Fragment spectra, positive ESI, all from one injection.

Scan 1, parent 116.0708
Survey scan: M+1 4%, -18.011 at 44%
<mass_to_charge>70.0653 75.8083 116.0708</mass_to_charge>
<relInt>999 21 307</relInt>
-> Likely Proline, O=C(O)C1CCCN1 (C5H9NO2, [M+H]+). Class: Carboxylic acids and derivatives. This scan alone may not settle the call. Estimated probability 0.89. It comes off at 798 s. CE 30.
Possible structures for C5H9NO2 [M+H]+ (probability): Proline, O=C(O)C1CCCN1 0.89 | something else 0.11
Peaks: 116.0708 C5H10NO2+ precursor | 70.0653 C4H8N+ pyrrolinium (proline/pyrrolidine immonium)

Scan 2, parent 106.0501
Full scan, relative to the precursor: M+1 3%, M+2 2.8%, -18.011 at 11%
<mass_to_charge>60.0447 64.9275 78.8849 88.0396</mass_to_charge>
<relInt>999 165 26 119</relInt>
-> Tentatively SERINE, NC(CO)C(=O)O (C3H7NO3, [M+H]+). Class: Carboxylic acids and derivatives. Estimated probability 0.62. It comes off at 826 s. CE 30.
Possible structures for C3H7NO3 [M+H]+ (probability): SERINE, NC(CO)C(=O)O 0.62 | something else 0.38
Peaks: 88.0396 C3H6NO2+ | 60.0447 C2H6NO+

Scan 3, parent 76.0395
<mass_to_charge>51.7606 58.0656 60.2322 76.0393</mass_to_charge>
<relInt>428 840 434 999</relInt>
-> Tentative composition C2H6NO2+. This scan alone may not settle the call. Some main peaks are unassigned, so the spectrum may be mixed. It comes off at 803 s. CE 30.

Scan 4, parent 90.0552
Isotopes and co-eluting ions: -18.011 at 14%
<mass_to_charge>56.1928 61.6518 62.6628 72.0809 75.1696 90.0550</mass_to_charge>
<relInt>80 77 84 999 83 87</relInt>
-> The ion is C3H8NO2+. This scan alone may not settle the call. Some main peaks are unassigned, so the spectrum may be mixed. It comes off at 818 s. CE 30.

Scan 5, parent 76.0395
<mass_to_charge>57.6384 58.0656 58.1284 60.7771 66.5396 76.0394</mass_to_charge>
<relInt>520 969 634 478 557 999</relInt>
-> Tentative composition C2H6NO2+. This scan alone may not settle the call. Some main peaks are unassigned, so the spectrum may be mixed. It comes off at 807 s. CE 30.

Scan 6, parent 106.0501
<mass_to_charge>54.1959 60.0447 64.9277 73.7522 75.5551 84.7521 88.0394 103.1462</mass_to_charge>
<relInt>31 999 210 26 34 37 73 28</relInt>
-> Tentatively SERINE, NC(CO)C(=O)O (C3H7NO3, [M+H]+). Class: Carboxylic acids and derivatives. Estimated probability 0.62. It comes off at 818 s. CE 30.
Possible structures for C3H7NO3 [M+H]+ (probability): SERINE, NC(CO)C(=O)O 0.62 | something else 0.38
Peaks: 88.0394 C3H6NO2+ | 60.0447 C2H6NO+

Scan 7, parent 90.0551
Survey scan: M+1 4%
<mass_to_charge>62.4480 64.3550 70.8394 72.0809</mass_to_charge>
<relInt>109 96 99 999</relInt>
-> The ion is C3H8NO2+. This scan alone may not settle the call. Some main peaks are unassigned, so the spectrum may be mixed. It comes off at 828 s. CE 30.

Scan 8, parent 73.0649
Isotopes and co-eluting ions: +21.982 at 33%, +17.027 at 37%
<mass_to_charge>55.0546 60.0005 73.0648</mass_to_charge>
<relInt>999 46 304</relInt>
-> The ion is C4H9O+. Estimated probability 0.99. It comes off at 817 s. CE 30.
Possible structures for C4H8O [M+H]+ (probability): 2-methylpropanal, CC(C)C=O 0.14 | Butanone, CCC(C)=O 0.08 | Butanal, CCCC=O 0.04 | something else 0.74
Peaks: 73.0648 C4H9O+ precursor | 55.0546 C4H7+

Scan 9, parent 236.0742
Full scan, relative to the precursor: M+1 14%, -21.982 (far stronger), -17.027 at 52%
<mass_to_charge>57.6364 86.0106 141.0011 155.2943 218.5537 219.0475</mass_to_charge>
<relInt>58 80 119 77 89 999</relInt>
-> The ion is C12H14NO2S+. Estimated probability 0.92. It comes off at 827 s. CE 30.
Peaks: 219.0475 C12H11O2S+ | 141.0011 C6H5O2S+

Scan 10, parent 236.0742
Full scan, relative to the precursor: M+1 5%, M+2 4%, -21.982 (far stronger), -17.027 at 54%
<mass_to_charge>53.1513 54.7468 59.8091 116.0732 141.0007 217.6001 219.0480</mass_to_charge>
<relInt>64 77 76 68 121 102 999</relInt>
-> Tentative composition C12H14NO2S+. Estimated probability 0.89. It comes off at 819 s. CE 30.
Peaks: 219.0480 C12H11O2S+ | 141.0007 C6H5O2S+

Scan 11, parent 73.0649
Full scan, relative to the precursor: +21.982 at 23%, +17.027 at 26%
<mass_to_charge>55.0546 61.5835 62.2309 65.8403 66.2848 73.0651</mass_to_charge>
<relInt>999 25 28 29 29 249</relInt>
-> The ion is C4H9O+. This scan alone may not settle the call. Estimated probability 0.98. It comes off at 828 s. CE 30.
Possible structures for C4H8O [M+H]+ (probability): 2-methylpropanal, CC(C)C=O 0.13 | Butanone, CCC(C)=O 0.07 | Butanal, CCCC=O 0.03 | something else 0.77
Peaks: 73.0651 C4H9O+ precursor | 55.0546 C4H7+

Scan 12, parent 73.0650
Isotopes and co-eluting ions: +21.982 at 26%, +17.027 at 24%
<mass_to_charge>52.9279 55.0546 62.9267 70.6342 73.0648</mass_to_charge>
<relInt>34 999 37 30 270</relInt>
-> The ion is C4H9O+. Estimated probability 1.00. It comes off at 824 s. CE 30.
Possible structures for C4H8O [M+H]+ (probability): 2-methylpropanal, CC(C)C=O 0.14 | Butanone, CCC(C)=O 0.07 | Butanal, CCCC=O 0.04 | something else 0.75
Peaks: 73.0648 C4H9O+ precursor | 55.0546 C4H7+

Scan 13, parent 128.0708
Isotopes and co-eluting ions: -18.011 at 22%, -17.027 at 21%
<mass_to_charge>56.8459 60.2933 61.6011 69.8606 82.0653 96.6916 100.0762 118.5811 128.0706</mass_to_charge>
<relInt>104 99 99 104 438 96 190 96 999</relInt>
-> The ion is C6H10NO2+. This scan alone may not settle the call. Estimated probability 0.97. It comes off at 820 s. CE 30.
Peaks: 128.0706 C6H10NO2+ precursor | 100.0762 C5H10NO+ | 82.0653 C5H8N+

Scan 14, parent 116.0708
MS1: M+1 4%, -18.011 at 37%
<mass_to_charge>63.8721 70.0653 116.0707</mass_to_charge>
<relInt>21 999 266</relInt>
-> Likely Proline, O=C(O)C1CCCN1 (C5H9NO2, [M+H]+). Class: Carboxylic acids and derivatives. This scan alone may not settle the call. Estimated probability 0.89. It comes off at 822 s. CE 30.
Possible structures for C5H9NO2 [M+H]+ (probability): Proline, O=C(O)C1CCCN1 0.89 | something else 0.11
Peaks: 116.0707 C5H10NO2+ precursor | 70.0653 C4H8N+ pyrrolinium (proline/pyrrolidine immonium)

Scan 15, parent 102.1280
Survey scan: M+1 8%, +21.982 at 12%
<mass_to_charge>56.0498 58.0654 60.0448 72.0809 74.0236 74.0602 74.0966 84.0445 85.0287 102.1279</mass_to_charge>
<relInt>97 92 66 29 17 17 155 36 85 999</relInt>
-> Tentatively Triethylamine, CCN(CC)CC (C6H15N, [M+H]+). It comes off at 817 s. CE 30.

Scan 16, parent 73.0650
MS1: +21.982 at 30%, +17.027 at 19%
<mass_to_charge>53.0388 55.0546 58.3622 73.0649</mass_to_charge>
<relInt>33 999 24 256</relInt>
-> The ion is C4H9O+. Estimated probability 0.98. It comes off at 832 s. CE 30.
Possible structures for C4H8O [M+H]+ (probability): 2-methylpropanal, CC(C)C=O 0.14 | Butanone, CCC(C)=O 0.08 | Butanal, CCCC=O 0.04 | something else 0.74
Peaks: 73.0649 C4H9O+ precursor | 55.0546 C4H7+

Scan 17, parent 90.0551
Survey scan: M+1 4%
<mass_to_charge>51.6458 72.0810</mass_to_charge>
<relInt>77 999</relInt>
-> The ion is C3H8NO2+. This scan alone may not settle the call. Some main peaks are unassigned, so the spectrum may be mixed. It comes off at 822 s. CE 30.

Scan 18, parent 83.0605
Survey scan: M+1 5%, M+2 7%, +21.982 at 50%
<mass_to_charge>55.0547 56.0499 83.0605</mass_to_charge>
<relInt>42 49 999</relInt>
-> C4H7N2+; most likely C4H6N2 as [M+H]+. No structure assigned. Estimated probability 0.93. It comes off at 814 s. CE 30.
Possible structures for C4H6N2 [M+H]+ (probability): Fomepizole, Cc1cn[nH]c1 0.10 | 4-methylimidazole, Cc1cnc[nH]1 0.05 | N-methylpyrazole, Cn1cccn1 0.04 | 5-methyl-1H-pyrazole, Cc1ccn[nH]1 0.03 | 1-Methylimidazole, Cn1ccnc1 0.03 | something else 0.75
Peaks: 83.0605 C4H7N2+ precursor | 56.0499 C3H6N+

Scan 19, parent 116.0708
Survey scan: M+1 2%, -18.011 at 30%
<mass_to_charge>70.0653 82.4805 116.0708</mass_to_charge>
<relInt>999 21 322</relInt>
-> [M+H]+ of C5H9NO2: Proline, O=C(O)C1CCCN1. Class: Carboxylic acids and derivatives. This scan alone may not settle the call. Estimated probability 0.90. It comes off at 819 s. CE 30.
Possible structures for C5H9NO2 [M+H]+ (probability): Proline, O=C(O)C1CCCN1 0.90 | something else 0.10
Peaks: 116.0708 C5H10NO2+ precursor | 70.0653 C4H8N+ pyrrolinium (proline/pyrrolidine immonium)

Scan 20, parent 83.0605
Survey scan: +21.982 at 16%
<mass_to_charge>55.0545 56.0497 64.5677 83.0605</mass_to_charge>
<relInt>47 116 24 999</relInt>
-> C4H7N2+; most likely C4H6N2 as [M+H]+. No structure assigned. Estimated probability 0.93. It comes off at 805 s. CE 30.
Possible structures for C4H6N2 [M+H]+ (probability): Fomepizole, Cc1cn[nH]c1 0.21 | 4-methylimidazole, Cc1cnc[nH]1 0.05 | N-methylpyrazole, Cn1cccn1 0.04 | 5-methyl-1H-pyrazole, Cc1ccn[nH]1 0.03 | 1-Methylimidazole, Cn1ccnc1 0.03 | something else 0.64
Peaks: 83.0605 C4H7N2+ precursor | 56.0497 C3H6N+

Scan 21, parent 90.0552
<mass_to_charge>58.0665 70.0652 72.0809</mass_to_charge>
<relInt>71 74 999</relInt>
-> Tentative composition C3H8NO2+. Some main peaks are unassigned, so the spectrum may be mixed. It comes off at 805 s. CE 30.

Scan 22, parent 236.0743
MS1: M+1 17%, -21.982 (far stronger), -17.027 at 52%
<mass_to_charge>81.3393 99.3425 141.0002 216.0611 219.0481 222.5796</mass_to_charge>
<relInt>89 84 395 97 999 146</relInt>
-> The ion is C12H14NO2S+. Estimated probability 1.00. It comes off at 830 s. CE 30.
Peaks: 219.0481 C12H11O2S+ | 141.0002 C6H5O2S+

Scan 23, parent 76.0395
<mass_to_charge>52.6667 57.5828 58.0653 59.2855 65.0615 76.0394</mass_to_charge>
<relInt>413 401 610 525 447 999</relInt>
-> The ion is C2H6NO2+. This scan alone may not settle the call. Some main peaks are unassigned, so the spectrum may be mixed. It comes off at 829 s. CE 30.

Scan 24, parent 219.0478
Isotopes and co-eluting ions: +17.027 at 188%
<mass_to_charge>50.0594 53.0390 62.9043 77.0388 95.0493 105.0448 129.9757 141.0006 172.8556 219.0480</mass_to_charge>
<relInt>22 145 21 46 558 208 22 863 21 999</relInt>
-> Likely Diphenylsulfone, O=S(=O)(c1ccccc1)c1ccccc1 (C12H10O2S, [M+H]+). Class: Benzene and substituted derivatives. Estimated probability 0.90. It comes off at 813 s. CE 30.
Possible structures for C12H10O2S [M+H]+ (probability): Diphenylsulfone, O=S(=O)(c1ccccc1)c1ccccc1 0.90 | something else 0.10
Peaks: 219.0480 C12H11O2S+ precursor | 141.0006 C6H5O2S+ (*S(=O)(=O)c1ccccc1) | 95.0493 C6H7O+ | 77.0388 C6H5+ phenyl | 53.0390 C4H5+

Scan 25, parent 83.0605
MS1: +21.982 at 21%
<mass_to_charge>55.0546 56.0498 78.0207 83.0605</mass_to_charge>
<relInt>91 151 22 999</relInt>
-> C4H7N2+; most likely C4H6N2 as [M+H]+. No structure assigned. Estimated probability 0.86. It comes off at 810 s. CE 30.
Possible structures for C4H6N2 [M+H]+ (probability): Fomepizole, Cc1cn[nH]c1 0.15 | 4-methylimidazole, Cc1cnc[nH]1 0.04 | 1-Methylimidazole, Cn1ccnc1 0.04 | something else 0.77
Peaks: 83.0605 C4H7N2+ precursor | 56.0498 C3H6N+

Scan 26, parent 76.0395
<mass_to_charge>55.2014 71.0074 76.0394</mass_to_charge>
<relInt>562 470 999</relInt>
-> The ion is C2H6NO2+. This scan alone may not settle the call. Some main peaks are unassigned, so the spectrum may be mixed. It comes off at 825 s. CE 30.

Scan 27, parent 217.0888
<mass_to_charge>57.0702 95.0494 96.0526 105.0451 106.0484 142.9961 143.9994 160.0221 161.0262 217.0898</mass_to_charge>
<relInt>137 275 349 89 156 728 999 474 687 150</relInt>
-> Probably not a sample metabolite as such: magnesium adduct ion, MgC4H16N3O4Na+. Estimated probability 0.55. It comes off at 825 s. CE 30.

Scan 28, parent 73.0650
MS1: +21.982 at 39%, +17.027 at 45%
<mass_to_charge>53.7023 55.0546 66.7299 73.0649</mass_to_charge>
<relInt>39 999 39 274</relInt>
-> C4H9O+; most likely C4H8O as [M+H]+. No structure assigned. Class: Organooxygen compounds. This scan alone may not settle the call. Estimated probability 0.88. It comes off at 821 s. CE 30.
Possible structures for C4H8O [M+H]+ (probability): Butanone, CCC(C)=O 0.42 | 2-methylpropanal, CC(C)C=O 0.10 | something else 0.48
Peaks: 73.0649 C4H9O+ precursor | 55.0546 C4H7+

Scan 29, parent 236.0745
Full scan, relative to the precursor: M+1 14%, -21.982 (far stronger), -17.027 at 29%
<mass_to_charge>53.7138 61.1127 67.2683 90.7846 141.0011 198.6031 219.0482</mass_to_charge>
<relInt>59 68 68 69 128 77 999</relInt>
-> [M+NH4]+ of C12H10O2S: Diphenylsulfone, O=S(=O)(c1ccccc1)c1ccccc1. Class: Benzene and substituted derivatives. Estimated probability 0.95. It comes off at 809 s. CE 30.
Possible structures for C12H10O2S [M+NH4]+ (probability): Diphenylsulfone, O=S(=O)(c1ccccc1)c1ccccc1 0.95 | something else 0.05
Peaks: 219.0482 C12H11O2S+ | 141.0011 C6H5O2S+ (*S(=O)(=O)c1ccccc1)

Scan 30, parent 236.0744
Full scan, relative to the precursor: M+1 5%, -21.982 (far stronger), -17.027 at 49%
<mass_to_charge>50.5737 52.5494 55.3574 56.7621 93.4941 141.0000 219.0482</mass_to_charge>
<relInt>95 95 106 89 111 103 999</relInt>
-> [M+NH4]+ of C12H10O2S: Diphenylsulfone, O=S(=O)(c1ccccc1)c1ccccc1. Class: Benzene and substituted derivatives. Estimated probability 0.95. It comes off at 812 s. CE 30.
Possible structures for C12H10O2S [M+NH4]+ (probability): Diphenylsulfone, O=S(=O)(c1ccccc1)c1ccccc1 0.95 | something else 0.05
Peaks: 219.0482 C12H11O2S+ | 141.0000 C6H5O2S+ (*S(=O)(=O)c1ccccc1)

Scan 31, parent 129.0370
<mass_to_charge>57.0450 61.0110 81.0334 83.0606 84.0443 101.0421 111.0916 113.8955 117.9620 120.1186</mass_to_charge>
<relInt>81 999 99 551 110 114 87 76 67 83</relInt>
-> Tentatively Furfuryl methyl sulfide, CSCc1ccco1 (C6H8OS, [M+H]+). Estimated probability 0.62. The spectrum may be mixed. It comes off at 829 s. CE 30.
Possible structures for C6H8OS [M+H]+ (probability): Furfuryl methyl sulfide, CSCc1ccco1 0.62 | something else 0.38
Peaks: 101.0421 C5H9S+ | 81.0334 C5H5O+ | 61.0110 C2H5S+

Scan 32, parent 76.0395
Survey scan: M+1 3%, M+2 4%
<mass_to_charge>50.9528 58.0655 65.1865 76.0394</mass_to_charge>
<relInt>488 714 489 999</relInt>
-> Tentative composition C2H6NO2+. This scan alone may not settle the call. Some main peaks are unassigned, so the spectrum may be mixed. It comes off at 811 s. CE 30.

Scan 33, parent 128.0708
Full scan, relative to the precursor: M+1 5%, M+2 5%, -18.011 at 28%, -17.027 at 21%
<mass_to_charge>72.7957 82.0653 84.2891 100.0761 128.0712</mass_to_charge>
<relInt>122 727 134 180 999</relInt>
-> C6H10NO2+; most likely C6H9NO2 as [M+H]+. No structure assigned. This scan alone may not settle the call. Estimated probability 0.75. It comes off at 827 s. CE 30.
Peaks: 128.0712 C6H10NO2+ precursor | 100.0761 C5H10NO+ | 82.0653 C5H8N+

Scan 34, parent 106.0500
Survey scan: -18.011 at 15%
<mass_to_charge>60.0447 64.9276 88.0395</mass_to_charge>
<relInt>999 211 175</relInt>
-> Tentatively SERINE, NC(CO)C(=O)O (C3H7NO3, [M+H]+). Class: Carboxylic acids and derivatives. Estimated probability 0.62. It comes off at 815 s. CE 30.
Possible structures for C3H7NO3 [M+H]+ (probability): SERINE, NC(CO)C(=O)O 0.62 | something else 0.38
Peaks: 88.0395 C3H6NO2+ | 60.0447 C2H6NO+

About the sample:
Species: Arabidopsis thaliana
Acquired on: Thermo Q Exactive HF hybrid Orbitrap
Material: plant tissue
Method: HILIC amide, positive mode
Dataset: Arabidopsis Nit1 knockout metabolomics
